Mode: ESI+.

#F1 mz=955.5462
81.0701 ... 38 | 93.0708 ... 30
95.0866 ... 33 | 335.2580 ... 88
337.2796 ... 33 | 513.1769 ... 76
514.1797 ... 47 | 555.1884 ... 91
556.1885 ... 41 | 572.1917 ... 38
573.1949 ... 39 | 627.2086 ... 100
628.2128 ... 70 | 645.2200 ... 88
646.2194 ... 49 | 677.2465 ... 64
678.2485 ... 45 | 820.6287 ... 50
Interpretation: Small ions: 81.0701 C6H9+. Eluted at 391 s.

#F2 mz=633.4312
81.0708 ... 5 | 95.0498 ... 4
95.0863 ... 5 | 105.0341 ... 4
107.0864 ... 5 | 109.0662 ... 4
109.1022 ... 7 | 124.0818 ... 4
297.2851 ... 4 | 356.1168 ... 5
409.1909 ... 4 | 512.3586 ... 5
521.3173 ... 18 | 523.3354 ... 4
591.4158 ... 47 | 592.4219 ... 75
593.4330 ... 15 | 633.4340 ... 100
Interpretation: Best ion formula, uncertain: C35H62NaO8+. This scan alone may not settle the call. Much of the strong signal is not assigned to this ion. Eluted at 392 s.

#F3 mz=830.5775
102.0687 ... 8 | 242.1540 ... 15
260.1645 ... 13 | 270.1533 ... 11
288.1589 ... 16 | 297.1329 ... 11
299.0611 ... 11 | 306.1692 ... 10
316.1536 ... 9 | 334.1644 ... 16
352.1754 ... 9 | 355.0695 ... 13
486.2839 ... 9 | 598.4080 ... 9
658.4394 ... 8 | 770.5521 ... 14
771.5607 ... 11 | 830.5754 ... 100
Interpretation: Unknown. Eluted at 393 s.

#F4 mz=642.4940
147.0439 ... 5 = C9H7O2+ | 149.0598 ... 31 = C9H9O2+
165.0546 ... 14 = C9H9O3+ | 175.0391 ... 5 = C10H7O3+
193.0495 ... 32 = C10H9O4+ | 211.0601 ... 53 = C10H11O5+
212.0635 ... 7 | 229.0707 ... 100 = C10H13O6+
230.0741 ... 11 | 341.1956 ... 8 = C18H29O6+
447.3466 ... 5
Interpretation: Best ion formula, uncertain: C36H68NO8+. Confidence 0.67. Eluted at 393 s.
Ranked candidates for C36H64O8 [M+NH4]+: CC(C)CCCCCCCCCCOC(=O)C1CC(C(=O)O)C(C(=O)O)CC1C(=O)OCCCCCCCCCCC(C)C, p=0.11; other, p=0.89

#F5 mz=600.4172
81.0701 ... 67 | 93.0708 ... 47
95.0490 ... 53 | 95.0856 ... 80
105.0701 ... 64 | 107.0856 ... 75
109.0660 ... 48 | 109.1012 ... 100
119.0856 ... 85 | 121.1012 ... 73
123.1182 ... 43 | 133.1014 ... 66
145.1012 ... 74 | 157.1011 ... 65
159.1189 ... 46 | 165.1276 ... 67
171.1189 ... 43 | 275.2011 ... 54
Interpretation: Small ions: 165.1276 C11H17O+, 157.1011 C12H13+, 145.1012 C11H13+, 133.1014 C10H13+, 121.1012 C9H13+, 119.0856 C9H11+, 109.1012 C8H13+, 107.0856 C8H11+, 105.0701 C8H9+, 95.0856 C7H11+, 95.0490 C6H7O+, 81.0701 C6H9+. Eluted at 394 s.

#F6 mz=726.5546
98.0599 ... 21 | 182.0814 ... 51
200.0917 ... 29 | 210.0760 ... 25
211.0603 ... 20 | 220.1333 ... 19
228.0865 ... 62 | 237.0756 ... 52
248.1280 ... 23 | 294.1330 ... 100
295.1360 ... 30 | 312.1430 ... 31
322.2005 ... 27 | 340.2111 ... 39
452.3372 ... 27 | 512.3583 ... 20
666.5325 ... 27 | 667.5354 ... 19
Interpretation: Precursor loses C2H4O2 to 666.5325. Small ions: 98.0599 C5H8NO+. Eluted at 394 s.

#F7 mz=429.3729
81.0703 ... 5 = C6H9+ | 85.1021 ... 8 = C6H13+
90.9772 ... 5 | 95.0865 ... 9 = C7H11+
109.1024 ... 6 | 149.0963 ... 12 = C10H13O+
151.0777 ... 7 | 163.1118 ... 21 = C11H15O+
165.0912 ... 100 = C10H13O2+ | 166.0970 ... 10
167.0705 ... 36 | 175.1142 ... 6
177.0920 ... 13 = C11H13O2+ | 191.1067 ... 11 = C12H15O2+
205.1244 ... 6 | 219.1413 ... 7
401.3490 ... 6 | 429.3726 ... 38 = precursor
Interpretation: Composition C29H49O2+; not identified further. This scan alone may not settle the call. Confidence 0.94. Eluted at 395 s.
Ranked candidates for C29H48O2 [M+H]+: C=C(C)CCCC(C)CCCC(C)CCCC1(C)CCc2c(C)c(O)c(C)c(C)c2O1, p=0.30; C=C(C)C(CCC(C)CCCC(C)C)CCC1(C)CCc2c(C)c(O)c(C)c(C)c2O1, p=0.03; other, p=0.67

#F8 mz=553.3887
205.1587 ... 4 = C14H21O+ | 263.1982 ... 5 = C15H28NaO2+
313.1802 ... 100 = C15H30NaO3S+ | 314.1832 ... 19
553.3895 ... 45 = precursor
Interpretation: Best ion formula, uncertain: C30H58NaO5S+. Confidence 0.71. Eluted at 396 s.
Ranked candidates for C30H58O5S [M+Na]+: Didodecyl 3,3'-sulphinylbispropionate, CCCCCCCCCCCCOC(=O)CC[S+]([O-])CCC(=O)OCCCCCCCCCCCC, p=0.37; other, p=0.63

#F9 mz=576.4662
77.0058 ... 4 = C2H5OS+ | 83.0857 ... 5 = C6H11+
85.1013 ... 14 = C6H13+ | 97.1012 ... 11 = C7H13+
105.0005 ... 100 = C3H5O2S+ | 111.1169 ... 8 = C8H15+
123.0111 ... 7 = C3H7O3S+ | 273.1927 ... 5
291.1983 ... 5 = C15H31O3S+ | 345.2097 ... 11
447.3455 ... 5 | 531.4067 ... 8 = C30H59O5S+ (loss of C2H7N)
Interpretation: C32H66NO5S+; most likely C32H62O5S as [M+NH4]+. No structure assigned. Confidence 0.81. Eluted at 397 s.
Ranked candidates for C32H62O5S [M+NH4]+: CCCCCCCCCCCCCCOC(=O)CCS(=O)CCC(=O)OCCCCCCCCCCCC (in silico), p=0.19; other, p=0.81

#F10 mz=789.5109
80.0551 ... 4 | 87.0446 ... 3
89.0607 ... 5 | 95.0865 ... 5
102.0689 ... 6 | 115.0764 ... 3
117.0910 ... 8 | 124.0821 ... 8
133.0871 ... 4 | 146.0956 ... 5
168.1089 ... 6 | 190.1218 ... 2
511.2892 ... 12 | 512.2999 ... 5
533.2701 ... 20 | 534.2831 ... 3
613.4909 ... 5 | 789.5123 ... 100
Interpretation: Small ions: 117.0910 C6H13O2+, 87.0446 C4H7O2+. Eluted at 397 s.

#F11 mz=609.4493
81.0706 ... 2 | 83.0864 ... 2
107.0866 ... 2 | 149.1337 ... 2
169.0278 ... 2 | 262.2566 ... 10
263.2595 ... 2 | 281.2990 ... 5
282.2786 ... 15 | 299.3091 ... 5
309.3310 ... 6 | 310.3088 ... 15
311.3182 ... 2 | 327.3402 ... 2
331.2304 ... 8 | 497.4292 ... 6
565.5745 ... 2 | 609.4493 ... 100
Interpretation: Best ion formula, uncertain: C37H62NaO5+. This ion alone may not settle the call. Eluted at 397 s.

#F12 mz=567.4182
81.0701 ... 16 = C6H9+ | 93.0700 ... 13 = C7H9+
95.0856 ... 29 = C7H11+ | 105.0699 ... 18 = C8H9+
107.0856 ... 20 = C8H11+ | 109.1013 ... 100 = C8H13+
119.0857 ... 35 = C9H11+ | 121.1013 ... 26 = C9H13+
123.1169 ... 27 = C9H15+ | 133.1012 ... 21 = C10H13+
145.1012 ... 36 = C11H13+ | 147.1171 ... 17 = C11H15+
157.1012 ... 28 = C12H13+ | 165.1275 ... 16 = C11H17O+
171.1168 ... 16 = C13H15+ | 197.1326 ... 16 = C15H17+
205.1588 ... 15 = C14H21O+ | 348.2802 ... 13 = C26H36+•
Interpretation: C40H55O2+; most likely C40H54O2 as [M+H]+. No structure assigned. Confidence 0.82. Eluted at 398 s.

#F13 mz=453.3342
187.0367 ... 100 = C9H8NaO3+ | 188.0431 ... 12
453.3343 ... 22 = precursor
Interpretation: C28H46NaO3+; most likely C28H46O3 as [M+Na]+. No structure assigned. This ion alone may not settle the call. Confidence 0.71. Eluted at 399 s.

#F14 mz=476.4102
81.0707 ... 7 = C6H9+ | 83.0862 ... 7 = C6H11+
85.1019 ... 4 = C6H13+ | 95.0862 ... 7 = C7H11+
97.1021 ... 18 = C7H13+ | 151.0772 ... 19
165.0921 ... 6 | 167.0702 ... 89 = C9H11O3+
168.0751 ... 8 | 179.0723 ... 7
193.0882 ... 18 | 203.1084 ... 5
207.1034 ... 8 | 213.1299 ... 5
221.1210 ... 4 | 431.3516 ... 100 = C28H47O3+ (loss of C2H7N)
432.3569 ... 44 | 451.9184 ... 5
Interpretation: Best ion formula, uncertain: C30H54NO3+. Confidence 0.60. Eluted at 399 s.

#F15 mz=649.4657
95.0865 ... 5 = C7H11+ | 121.0662 ... 3
149.0599 ... 6 = C9H9O2+ | 167.0703 ... 5 = C9H11O3+
177.0547 ... 6 = C10H9O3+ | 195.0652 ... 9 = C10H11O4+
213.0758 ... 36 = C10H13O5+ | 214.0822 ... 4
262.1107 ... 4 | 305.1754 ... 4 = C18H25O4+
337.2732 ... 6 = C21H37O3+ | 365.2013 ... 4
477.3185 ... 11 = C26H46NaO6+ (loss of C10H20O2) | 537.3373 ... 9
538.3546 ... 3 | 589.4420 ... 11 = C34H62NaO6+ (loss of C2H4O2)
590.4457 ... 6 | 649.4644 ... 100 = precursor
Interpretation: C36H66NaO8+; most likely C36H66O8 as [M+Na]+. No structure assigned. This scan alone may not settle the call. Confidence 0.83. Eluted at 400 s.

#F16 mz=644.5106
121.0647 ... 5 = C8H9O+ | 139.0754 ... 6 = C8H11O2+
149.0600 ... 9 = C9H9O2+ | 167.0701 ... 9 = C9H11O3+
177.0547 ... 7 = C10H9O3+ | 185.0807 ... 6 = C9H13O4+
195.0653 ... 14 = C10H11O4+ | 211.0601 ... 9 = C10H11O5+
212.0669 ... 4 | 213.0758 ... 100 = C10H13O5+
214.0793 ... 12 | 231.0865 ... 9 = C10H15O6+
Interpretation: C36H70NO8+; most likely C36H66O8 as [M+NH4]+. No structure assigned. Confidence 0.77. Eluted at 400 s.

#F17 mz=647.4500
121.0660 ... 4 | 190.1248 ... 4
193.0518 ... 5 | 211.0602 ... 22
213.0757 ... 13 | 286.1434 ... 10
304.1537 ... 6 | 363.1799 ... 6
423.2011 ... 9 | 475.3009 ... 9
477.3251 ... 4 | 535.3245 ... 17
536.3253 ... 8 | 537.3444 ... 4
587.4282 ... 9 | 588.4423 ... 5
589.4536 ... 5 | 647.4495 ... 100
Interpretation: Composition C36H64NaO8+; not identified further. This scan alone may not settle the call. Eluted at 401 s.

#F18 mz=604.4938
81.0700 ... 10 = C6H9+ | 83.0856 ... 14 = C6H11+
95.0491 ... 10 = C6H7O+ | 95.0854 ... 10 = C7H11+
105.0699 ... 12 = C8H9+ | 107.0855 ... 9 = C8H11+
119.0855 ... 13 = C9H11+ | 133.1012 ... 16 = C10H13+
145.1011 ... 16 = C11H13+ | 147.1167 ... 10 = C11H15+
149.0961 ... 15 = C10H13O+ | 163.1118 ... 18 = C11H15O+
237.1483 ... 11 = C14H21O3+ | 239.1792 ... 13 = C18H23+
257.1898 ... 18 = C18H25O+ | 275.2001 ... 100 = C18H27O2+
276.2035 ... 21 | 307.2260 ... 33 = C19H31O3+
Interpretation: C37H66NO5+; most likely C37H62O5 as [M+NH4]+. No structure assigned. This scan alone may not settle the call. Confidence 0.71. Eluted at 401 s.

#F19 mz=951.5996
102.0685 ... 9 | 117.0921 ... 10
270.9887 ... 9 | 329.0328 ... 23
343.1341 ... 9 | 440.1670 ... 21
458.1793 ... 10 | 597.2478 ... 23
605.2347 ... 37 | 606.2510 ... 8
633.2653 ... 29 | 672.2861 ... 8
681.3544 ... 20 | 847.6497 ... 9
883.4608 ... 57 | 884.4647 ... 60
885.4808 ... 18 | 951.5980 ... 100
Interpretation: Not annotated. Eluted at 402 s.

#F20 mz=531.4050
83.0865 ... 6 = C6H11+ | 85.1015 ... 12 = C6H13+
97.1013 ... 9 = C7H13+ | 105.0005 ... 100 = C3H5O2S+
123.0121 ... 5 | 158.9658 ... 5
207.1411 ... 7 = C10H23O2S+ | 345.2159 ... 6
447.3564 ... 6 | 513.4011 ... 8
Interpretation: Likely CCCCCCCCCCCCOC(=O)CCSCCC(=O)OCCCCCCC(O)CCCCC or a close isomer (C30H58O5S, [M+H]+). Confidence 0.87. Eluted at 402 s.
Ranked candidates for C30H58O5S [M+H]+: Didodecyl 3,3'-sulphinylbispropionate, CCCCCCCCCCCCOC(=O)CC[S+]([O-])CCC(=O)OCCCCCCCCCCCC, p=0.20; CCCCCCCCCCCCOC(=O)CCSCC(O)C(=O)OCCCCCCCCCCCC, p=0.07; CCCCCCCCCCCCOC(=O)CCSCCC(=O)OCCCCCCCCCCCCO (in silico), p=0.06; CCCCCCCCCCCCOC(=O)CCSCCC(=O)OCCCCCCC(O)CCCCC, p=0.05; other, p=0.62

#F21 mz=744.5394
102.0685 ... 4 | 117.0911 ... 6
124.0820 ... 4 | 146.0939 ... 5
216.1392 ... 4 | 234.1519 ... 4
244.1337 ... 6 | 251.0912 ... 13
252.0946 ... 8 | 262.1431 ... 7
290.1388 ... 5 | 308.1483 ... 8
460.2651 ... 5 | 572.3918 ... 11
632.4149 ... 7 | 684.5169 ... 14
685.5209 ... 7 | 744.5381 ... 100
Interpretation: Precursor loses C2H4O2 to 684.5169. Small ions: 117.0911 C6H13O2+. Eluted at 403 s.

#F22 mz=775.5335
81.0700 ... 5 = C6H9+ | 85.0285 ... 8 = C4H5O2+
91.0390 ... 6 = C3H7O3+ | 93.0700 ... 3 = C7H9+
95.0855 ... 5 = C7H11+ | 97.0284 ... 6 = C5H5O2+
101.0233 ... 3 = C4H5O3+ | 109.1012 ... 3 = C8H13+
117.0909 ... 2 = C6H13O2+ | 127.0389 ... 3 = C6H7O3+
185.0420 ... 2 = C6H10NaO5+ | 243.0838 ... 4 = C9H16NaO6+
313.2724 ... 3 = C19H37O3+ | 497.3079 ... 22 = C25H46NaO8+
498.3114 ... 7 | 519.2923 ... 28 = C27H44NaO8+
520.2958 ... 10 | 775.5331 ... 100 = precursor
Interpretation: Best ion formula, uncertain: C43H76NaO10+. This scan alone may not settle the call. Confidence 0.79. Eluted at 405 s.

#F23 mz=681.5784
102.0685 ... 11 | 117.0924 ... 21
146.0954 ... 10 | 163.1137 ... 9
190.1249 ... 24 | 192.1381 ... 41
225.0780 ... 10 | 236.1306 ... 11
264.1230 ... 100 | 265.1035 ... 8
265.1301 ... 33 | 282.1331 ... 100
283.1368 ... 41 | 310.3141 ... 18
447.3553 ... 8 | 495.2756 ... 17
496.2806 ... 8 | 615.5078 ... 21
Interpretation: Tentative formulas, best first: C40H77N2O6+ 0.11. Eluted at 407 s.

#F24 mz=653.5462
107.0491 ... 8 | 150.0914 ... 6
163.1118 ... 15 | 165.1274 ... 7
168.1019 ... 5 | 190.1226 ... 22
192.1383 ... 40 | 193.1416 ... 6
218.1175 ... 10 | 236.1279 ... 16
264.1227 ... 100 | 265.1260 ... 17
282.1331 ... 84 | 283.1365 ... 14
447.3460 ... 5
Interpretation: Small ions: 165.1274 C11H17O+, 163.1118 C11H15O+, 150.0914 C9H12NO+, 107.0491 C7H7O+. Eluted at 408 s.

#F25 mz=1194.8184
83.0492 ... 10 = C5H7O+ | 107.0491 ... 20 = C7H7O+ hydroxybenzyl
149.0597 ... 12 = C9H9O2+ | 163.1117 ... 39 = C11H15O+
205.1223 ... 13 = C13H17O2+ | 219.1743 ... 100 = C15H23O+ (piece *Cc1cc(C(C)(C)C)c(O)c(C(C)(C)C)c1)
220.1777 ... 15 | 415.1748 ... 9 = C23H27O7+
563.2274 ... 56 | 564.2308 ... 19
619.2898 ... 25 | 620.2933 ... 10
675.3524 ... 21 = C40H51O9+ | 676.3558 ... 10
729.2900 ... 16 = C41H45O12+ | 730.2936 ... 8
731.4147 ... 20 = C44H59O9+ | 732.4180 ... 10
Interpretation: [M+NH4]+ of C73H108O12, probably Antioxidant 1010, CC(C)(C)c1cc(CCC(=O)OCC(COC(=O)CCc2cc(C(C)(C)C)c(O)c(C(C)(C)C)c2)(COC(=O)CCc2cc(C(C)(C)C)c(O)c(C(C)(C)C)c2)COC(=O)CCc2cc(C(C)(C)C)c(O)c(C(C)(C)C)c2)cc(C(C)(C)C)c1O. Confidence 0.84. Eluted at 409 s.
Ranked candidates for C73H108O12 [M+NH4]+: Antioxidant 1010, CC(C)(C)c1cc(CCC(=O)OCC(COC(=O)CCc2cc(C(C)(C)C)c(O)c(C(C)(C)C)c2)(COC(=O)CCc2cc(C(C)(C)C)c(O)c(C(C)(C)C)c2)COC(=O)CCc2cc(C(C)(C)C)c(O)c(C(C)(C)C)c2)cc(C(C)(C)C)c1O, p=0.84; other, p=0.16

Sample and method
Sample origin: Zea mays with Bacillus subtilis
Acquired on: Q-Exactive
Preparation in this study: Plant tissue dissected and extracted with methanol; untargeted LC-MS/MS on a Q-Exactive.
This injection: extract: methanol; material: corn plant tissue; treatment: Bacillus subtilis inoculation
Project: Corn-Bacillus Interaction V
